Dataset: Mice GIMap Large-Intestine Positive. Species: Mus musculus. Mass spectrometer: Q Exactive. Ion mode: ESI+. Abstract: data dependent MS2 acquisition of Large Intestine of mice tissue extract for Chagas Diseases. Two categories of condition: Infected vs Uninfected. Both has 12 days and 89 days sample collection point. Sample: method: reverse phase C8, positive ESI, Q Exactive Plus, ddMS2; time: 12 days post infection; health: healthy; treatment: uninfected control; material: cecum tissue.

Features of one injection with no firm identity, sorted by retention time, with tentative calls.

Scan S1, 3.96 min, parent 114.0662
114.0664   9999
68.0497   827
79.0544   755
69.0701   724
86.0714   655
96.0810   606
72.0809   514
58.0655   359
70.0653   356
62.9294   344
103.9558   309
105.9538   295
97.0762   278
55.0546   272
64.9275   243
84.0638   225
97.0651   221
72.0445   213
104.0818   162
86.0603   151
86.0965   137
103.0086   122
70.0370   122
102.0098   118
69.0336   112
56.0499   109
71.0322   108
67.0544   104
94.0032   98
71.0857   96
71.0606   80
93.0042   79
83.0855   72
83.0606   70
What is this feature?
Ion formula C4H8N3O+; adduct and structure open.

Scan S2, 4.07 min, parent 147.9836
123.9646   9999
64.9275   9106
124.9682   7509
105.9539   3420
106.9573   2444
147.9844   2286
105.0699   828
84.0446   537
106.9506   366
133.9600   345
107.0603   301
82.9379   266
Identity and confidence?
Reads as inorganic or metal-containing ion.

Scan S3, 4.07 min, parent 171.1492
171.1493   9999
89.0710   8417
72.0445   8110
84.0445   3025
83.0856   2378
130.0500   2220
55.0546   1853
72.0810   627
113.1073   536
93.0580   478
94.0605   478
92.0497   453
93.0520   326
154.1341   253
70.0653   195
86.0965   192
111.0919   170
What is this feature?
C9H19N2O+; most likely C9H18N2O as [M+H]+. No structure assigned.
Peak formulas, by exact mass: 171.1493 C9H19N2O+ precursor; 113.1073 C6H13N2+; 92.0497 C6H6N+; 89.0710 C3H9N2O+; 84.0445 C4H6NO+; 83.0856 C6H11+; 72.0810 C4H10N+; 72.0445 C3H6NO+; 55.0546 C4H7+
Candidates for C9H18N2O [M+H]+, with the chance of each: 3-Cyclohexyl-1,1-dimethylurea, CN(C)C(=O)NC1CCCCC1 (45%); other (55%)

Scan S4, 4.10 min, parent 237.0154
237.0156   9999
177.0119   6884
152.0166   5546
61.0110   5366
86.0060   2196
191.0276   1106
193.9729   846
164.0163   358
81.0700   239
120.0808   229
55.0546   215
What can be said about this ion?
[M+H]+ of C10H8N2OS2; best candidate, uncertain: 2-(4,5-dihydro-1,3-thiazol-2-yl)-1,3-benzothiazol-6-ol, Oc1ccc2nc(C3=NCCS3)sc2c1. Class: Benzothiazoles.
Peak formulas, by exact mass: 237.0156 C10H9N2OS2+ precursor; 191.0276 C9H7N2OS+; 177.0119 C8H5N2OS+; 164.0163 C8H6NOS+; 152.0166 C7H6NOS+; 86.0060 C3H4NS+; 61.0110 C2H5S+
Candidates for C10H8N2OS2 [M+H]+, with the chance of each: 2-(4,5-dihydro-1,3-thiazol-2-yl)-1,3-benzothiazol-6-ol, Oc1ccc2nc(C3=NCCS3)sc2c1 (52%); 2-(4,5-dihydro-1,3-thiazol-2-yl)-1,2-benzothiazol-3-one, O=c1c2ccccc2sn1C1=NCCS1 (4%); 2-(4,5-dihydro-1,3-thiazol-2-yl)-1,3-benzothiazol-4-ol, Oc1cccc2sc(C3=NCCS3)nc12 (4%); other (40%)

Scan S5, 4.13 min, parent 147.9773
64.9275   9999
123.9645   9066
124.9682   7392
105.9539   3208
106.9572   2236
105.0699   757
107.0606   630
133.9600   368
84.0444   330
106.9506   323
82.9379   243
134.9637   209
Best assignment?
Reads as inorganic or metal-containing ion.

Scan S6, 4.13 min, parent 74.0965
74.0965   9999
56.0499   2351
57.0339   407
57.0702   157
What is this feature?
Ion formula probably C4H12N+. May be an in-source fragment.

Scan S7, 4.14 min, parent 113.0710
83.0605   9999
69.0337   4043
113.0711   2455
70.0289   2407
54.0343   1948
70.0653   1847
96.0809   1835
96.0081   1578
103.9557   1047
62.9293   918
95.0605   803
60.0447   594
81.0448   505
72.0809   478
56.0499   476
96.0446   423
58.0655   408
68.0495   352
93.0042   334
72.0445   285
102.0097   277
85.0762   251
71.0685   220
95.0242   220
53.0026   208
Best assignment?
C5H9N2O+; most likely C5H8N2O as [M+H]+. No structure assigned.
Peak formulas, by exact mass: 113.0711 C5H9N2O+ precursor; 96.0446 C5H6NO+; 95.0605 C5H7N2+; 83.0605 C4H7N2+; 81.0448 C4H5N2+; 70.0653 C4H8N+; 70.0289 C3H4NO+; 69.0337 C4H5O+; 60.0447 C2H6NO+; 58.0655 C3H8N+; 56.0499 C3H6N+; 54.0343 C3H4N+
Candidates for C5H8N2O [M+H]+, with the chance of each: 2H-pyrimidin-1-ylmethanol, OCN1C=CC=NC1 (13%); other (87%)

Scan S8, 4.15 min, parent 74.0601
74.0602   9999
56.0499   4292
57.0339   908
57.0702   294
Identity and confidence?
[M+H]+ of C3H7NO; best candidate, uncertain: Aminoacetone, CC(=O)CN.
Peak formulas, by exact mass: 74.0602 C3H8NO+ precursor; 57.0339 C3H5O+; 56.0499 C3H6N+
Candidates for C3H7NO [M+H]+, with the chance of each: Aminoacetone, CC(=O)CN (52%); other (48%)

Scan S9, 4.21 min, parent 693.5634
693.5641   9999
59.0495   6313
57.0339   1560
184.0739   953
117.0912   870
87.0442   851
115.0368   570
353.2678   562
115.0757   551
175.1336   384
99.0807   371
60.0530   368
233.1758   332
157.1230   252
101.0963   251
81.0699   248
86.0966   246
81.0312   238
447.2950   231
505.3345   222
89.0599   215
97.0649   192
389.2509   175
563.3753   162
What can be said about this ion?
Ion formula probably C40H78NaO7+. This scan alone may not settle the call.
Peak formulas, by exact mass: 693.5641 C40H78NaO7+ precursor; 233.1758 C12H25O4+; 184.0739 C9H12O4+•; 175.1336 C9H19O3+; 117.0912 C6H13O2+; 115.0757 C6H11O2+; 115.0368 C3H8NaO3+; 99.0807 C6H11O+; 87.0442 C4H7O2+; 59.0495 C3H7O+; 57.0339 C3H5O+

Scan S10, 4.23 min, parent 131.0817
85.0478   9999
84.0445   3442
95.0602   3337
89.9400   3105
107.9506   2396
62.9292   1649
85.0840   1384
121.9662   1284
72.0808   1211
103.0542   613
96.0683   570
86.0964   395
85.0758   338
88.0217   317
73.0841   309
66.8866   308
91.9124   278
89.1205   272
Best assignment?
Ion formula probably C5H11N2O2+. Some main peaks are unassigned, so the spectrum may be mixed.

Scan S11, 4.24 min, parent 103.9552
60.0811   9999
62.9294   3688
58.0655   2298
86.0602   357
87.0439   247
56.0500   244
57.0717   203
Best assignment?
No confident match or formula.

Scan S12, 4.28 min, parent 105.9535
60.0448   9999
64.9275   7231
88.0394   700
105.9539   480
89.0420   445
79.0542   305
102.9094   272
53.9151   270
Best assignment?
No confident match or formula.

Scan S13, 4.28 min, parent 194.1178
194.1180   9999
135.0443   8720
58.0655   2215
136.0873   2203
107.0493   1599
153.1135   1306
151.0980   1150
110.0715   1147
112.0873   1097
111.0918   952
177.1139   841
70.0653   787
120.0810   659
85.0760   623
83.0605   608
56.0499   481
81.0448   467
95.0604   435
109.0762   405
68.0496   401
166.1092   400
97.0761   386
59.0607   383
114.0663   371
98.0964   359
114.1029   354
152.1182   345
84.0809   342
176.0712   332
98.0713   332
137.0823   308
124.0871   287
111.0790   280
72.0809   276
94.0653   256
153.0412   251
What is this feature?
C11H16NO2+; most likely C11H15NO2 as [M+H]+. No structure assigned.
Peak formulas, by exact mass: 194.1180 C11H16NO2+ precursor; 135.0443 C8H7O2+; 120.0810 C8H10N+; 107.0493 C7H7O+; 98.0964 C6H12N+; 70.0653 C4H8N+; 68.0496 C4H6N+; 58.0655 C3H8N+; 56.0499 C3H6N+
Candidates for C11H15NO2 [M+H]+, with the chance of each: Butyl 4-aminobenzoate, CCCCOC(=O)c1ccc(N)cc1 (9%); CNC(C)Cc1cccc(C(=O)O)c1 (in silico) (3%); other (88%)

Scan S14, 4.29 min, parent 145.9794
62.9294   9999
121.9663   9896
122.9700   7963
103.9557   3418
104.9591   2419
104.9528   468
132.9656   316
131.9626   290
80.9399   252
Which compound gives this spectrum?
Reads as inorganic or metal-containing ion.

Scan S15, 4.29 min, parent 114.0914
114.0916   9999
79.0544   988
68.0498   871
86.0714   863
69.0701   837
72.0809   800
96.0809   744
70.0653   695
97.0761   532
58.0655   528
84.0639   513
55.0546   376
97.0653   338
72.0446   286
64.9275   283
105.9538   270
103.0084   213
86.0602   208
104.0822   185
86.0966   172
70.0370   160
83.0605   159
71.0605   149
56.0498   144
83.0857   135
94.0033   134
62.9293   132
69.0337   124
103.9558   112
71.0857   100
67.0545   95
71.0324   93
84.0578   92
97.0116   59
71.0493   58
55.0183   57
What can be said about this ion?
C6H12NO+; most likely C6H11NO as [M+H]+. No structure assigned.
Peak formulas, by exact mass: 114.0916 C6H12NO+ precursor; 97.0653 C6H9O+; 96.0809 C6H10N+; 86.0966 C5H12N+; 86.0602 C4H8NO+; 79.0544 C6H7+; 72.0809 C4H10N+; 72.0446 C3H6NO+; 71.0857 C5H11+; 71.0493 C4H7O+; 70.0653 C4H8N+; 69.0701 C5H9+; 69.0337 C4H5O+; 68.0498 C4H6N+; 67.0545 C5H7+; 58.0655 C3H8N+; 56.0498 C3H6N+; 55.0546 C4H7+; 55.0183 C3H3O+
Candidates, with the chance of each: Caprolactam, OC1=NCCCCC1 as [M+H]+ (11%); Leucine, CC(C)CC(N)C(=O)O as [M+H-H2O]+ (9%); other (80%)

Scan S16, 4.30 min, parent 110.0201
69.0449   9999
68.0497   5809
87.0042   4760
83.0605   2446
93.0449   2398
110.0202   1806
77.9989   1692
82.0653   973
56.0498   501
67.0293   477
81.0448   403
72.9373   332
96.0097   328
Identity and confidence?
Unassigned.
